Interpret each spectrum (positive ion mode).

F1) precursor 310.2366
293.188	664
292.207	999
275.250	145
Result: The ion is C18H32NO3+. This scan alone may not settle the call. Some main peaks are unassigned, so the spectrum may be mixed. Retention time: 480 s.

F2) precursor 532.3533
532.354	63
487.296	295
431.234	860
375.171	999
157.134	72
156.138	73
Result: Mass differences fit C2H7N to 487.296. By mass alone: 157.134 C8H17N2O+, 156.138 C9H18NO+. Retention time: 484 s.

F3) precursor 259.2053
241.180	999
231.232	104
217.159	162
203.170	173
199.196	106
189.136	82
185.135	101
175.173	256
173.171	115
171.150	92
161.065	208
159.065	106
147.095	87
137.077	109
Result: The ion is C18H27O+. This scan alone may not settle the call. Some main peaks are unassigned, so the spectrum may be mixed. Retention time: 526 s.

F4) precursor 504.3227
487.296	214	C29H44O4P+ (loss of NH3)
431.234	688	C25H36O4P+ (loss of C4H11N)
375.172	999	C21H28O4P+ (loss of C8H19N)
319.109	56	C17H20O4P+ (loss of C12H27N)
Result: Ion formula probably C29H47NO4P+. Retention time: 538 s.
Ranked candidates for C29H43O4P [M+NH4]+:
- CC(C)(C)c1cc2c(c(C(C)(C)C)c1)OP(=O)(O)Oc1c(cc(C(C)(C)C)cc1C(C)(C)C)C2 (0.47)
- none of these (0.53)

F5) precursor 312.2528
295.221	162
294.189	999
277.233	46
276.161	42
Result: The ion is C18H34NO3+. This scan alone may not settle the call. Some main peaks are unassigned, so the spectrum may be mixed. Retention time: 545 s.

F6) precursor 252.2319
252.232	999	precursor
235.206	633	C16H27O+ (loss of NH3)
217.195	610	C16H25+ (loss of H2O + NH3)
193.195	69	C14H25+ (loss of C2H5NO)
161.132	74
151.148	98	C11H19+ (loss of C5H11NO)
147.117	87
137.132	107	C10H17+ (loss of C6H13NO)
135.117	77	C10H15+ (loss of C6H15NO)
133.101	90	C10H13+ (loss of C6H17NO)
123.117	96	C9H15+ (loss of C7H15NO)
121.101	71	C9H13+ (loss of C7H17NO)
109.101	109	C8H13+ (loss of C8H17NO)
95.085	142	C7H11+ (loss of C9H19NO)
Result: Ion C16H30NO+, likely [M+H]+ of C16H29NO; structure open. Class: Fatty Acyls. Retention time: 547 s.

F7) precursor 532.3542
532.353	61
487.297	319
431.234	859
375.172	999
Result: Mass differences fit C2H7N to 487.297. Ranked ion formulas (unconfirmed): C31H51NO4P+ 0.80. If right, neutral C31H50NO4P, [M+H]+. Assuming C31H51NO4P+: assigned ions: 487.297 C29H44O4P+, 431.234 C25H36O4P+, 375.172 C21H28O4P+. Retention time: 548 s.

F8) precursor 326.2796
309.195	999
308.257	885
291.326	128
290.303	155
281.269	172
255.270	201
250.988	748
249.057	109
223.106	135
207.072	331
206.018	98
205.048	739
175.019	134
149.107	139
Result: Mass differences fit HCl to 290.303. Retention time: 563 s.

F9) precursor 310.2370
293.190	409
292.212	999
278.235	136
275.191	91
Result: The ion is C18H32NO3+. This scan alone may not settle the call. Some main peaks are unassigned, so the spectrum may be mixed. Retention time: 570 s.

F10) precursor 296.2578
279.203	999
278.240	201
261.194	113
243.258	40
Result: The ion is C18H34NO2+. This scan alone may not settle the call. Some main peaks are unassigned, so the spectrum may be mixed. Retention time: 577 s.

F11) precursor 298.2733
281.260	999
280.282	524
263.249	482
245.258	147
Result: The ion is C18H36NO2+. This scan alone may not settle the call. Some main peaks are unassigned, so the spectrum may be mixed. Retention time: 602 s.

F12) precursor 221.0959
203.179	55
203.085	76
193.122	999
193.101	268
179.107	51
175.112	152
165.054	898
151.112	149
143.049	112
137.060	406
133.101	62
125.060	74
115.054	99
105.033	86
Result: The ion is C16H13O+. This scan alone may not settle the call. Retention time: 612 s.

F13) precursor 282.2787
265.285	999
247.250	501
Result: Ion formula probably C18H36NO+. This scan alone may not settle the call. Some main peaks are unassigned, so the spectrum may be mixed. Retention time: 627 s.

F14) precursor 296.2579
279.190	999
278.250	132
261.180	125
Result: The ion is C18H34NO2+. This scan alone may not settle the call. Some main peaks are unassigned, so the spectrum may be mixed. Retention time: 636 s.

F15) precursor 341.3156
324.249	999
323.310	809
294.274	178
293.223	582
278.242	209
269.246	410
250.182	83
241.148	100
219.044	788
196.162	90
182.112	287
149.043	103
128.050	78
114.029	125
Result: Ion formula probably C20H41N2O2+. This scan alone may not settle the call. Some main peaks are unassigned, so the spectrum may be mixed. Retention time: 640 s.

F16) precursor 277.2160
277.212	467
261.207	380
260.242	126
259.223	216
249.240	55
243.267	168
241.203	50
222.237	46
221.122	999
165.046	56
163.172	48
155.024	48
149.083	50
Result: Ion formula probably C18H29O2+. This scan alone may not settle the call. Some main peaks are unassigned, so the spectrum may be mixed. Retention time: 648 s.

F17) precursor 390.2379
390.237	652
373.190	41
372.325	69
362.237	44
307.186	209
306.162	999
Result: The ion is C21H32N3O4+. This scan alone may not settle the call. Retention time: 649 s.

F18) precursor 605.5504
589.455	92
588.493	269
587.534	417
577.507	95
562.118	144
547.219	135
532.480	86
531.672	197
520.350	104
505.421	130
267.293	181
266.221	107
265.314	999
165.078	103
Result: The ion is C39H73O4+. This scan alone may not settle the call. Retention time: 650 s.

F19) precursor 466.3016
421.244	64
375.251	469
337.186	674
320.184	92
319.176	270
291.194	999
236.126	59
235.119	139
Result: Unknown. Retention time: 658 s.

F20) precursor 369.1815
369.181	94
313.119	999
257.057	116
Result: Ion formula probably C21H25N2O4+. This scan alone may not settle the call. Retention time: 660 s.

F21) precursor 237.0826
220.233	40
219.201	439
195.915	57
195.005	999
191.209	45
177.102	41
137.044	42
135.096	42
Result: Probably not a sample metabolite as such: calcium adduct ion, CaC8H21O3S+. This scan alone may not settle the call. Retention time: 665 s.

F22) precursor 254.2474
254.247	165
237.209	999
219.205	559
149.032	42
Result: Ion formula probably C16H32NO+. This scan alone may not settle the call. Retention time: 670 s.

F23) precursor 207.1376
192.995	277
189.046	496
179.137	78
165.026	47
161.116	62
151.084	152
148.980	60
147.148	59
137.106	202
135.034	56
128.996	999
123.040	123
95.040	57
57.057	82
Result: The ion is C13H19O2+. This scan alone may not settle the call. Retention time: 671 s.

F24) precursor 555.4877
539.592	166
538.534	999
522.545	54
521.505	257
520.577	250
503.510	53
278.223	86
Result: Ion formula probably C36H63N2O2+. This scan alone may not settle the call. Some main peaks are unassigned, so the spectrum may be mixed. Retention time: 674 s.

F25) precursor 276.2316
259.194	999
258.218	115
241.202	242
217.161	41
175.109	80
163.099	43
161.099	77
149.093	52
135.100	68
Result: The ion is C18H30NO+. This scan alone may not settle the call. Retention time: 680 s.

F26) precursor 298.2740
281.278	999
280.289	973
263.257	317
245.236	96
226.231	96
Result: Ion formula probably C18H36NO2+. This scan alone may not settle the call. Some main peaks are unassigned, so the spectrum may be mixed. Retention time: 684 s.

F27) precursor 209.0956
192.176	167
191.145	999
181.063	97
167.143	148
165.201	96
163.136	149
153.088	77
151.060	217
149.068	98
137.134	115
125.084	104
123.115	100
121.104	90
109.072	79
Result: The ion is C15H13O+. This scan alone may not settle the call. Some main peaks are unassigned, so the spectrum may be mixed. Retention time: 691 s.

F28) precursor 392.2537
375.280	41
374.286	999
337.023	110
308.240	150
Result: The ion is C21H34N3O4+. This scan alone may not settle the call. Some main peaks are unassigned, so the spectrum may be mixed. Retention time: 693 s.

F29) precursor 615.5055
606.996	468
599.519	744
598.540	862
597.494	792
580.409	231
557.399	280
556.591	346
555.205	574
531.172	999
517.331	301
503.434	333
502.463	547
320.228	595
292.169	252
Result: Mass differences fit H2O to 597.494. Retention time: 717 s.

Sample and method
Source: Homo sapiens
Instrument: LTQ Orbitrap Velos
Preparation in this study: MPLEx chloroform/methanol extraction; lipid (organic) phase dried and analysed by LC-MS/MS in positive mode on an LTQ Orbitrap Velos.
Material: Calu-3 2B4 cells
Time: 7 hours
Method: lipidomics, positive mode
Treatment: MERS-CoV delta4b mutant infection
Dataset: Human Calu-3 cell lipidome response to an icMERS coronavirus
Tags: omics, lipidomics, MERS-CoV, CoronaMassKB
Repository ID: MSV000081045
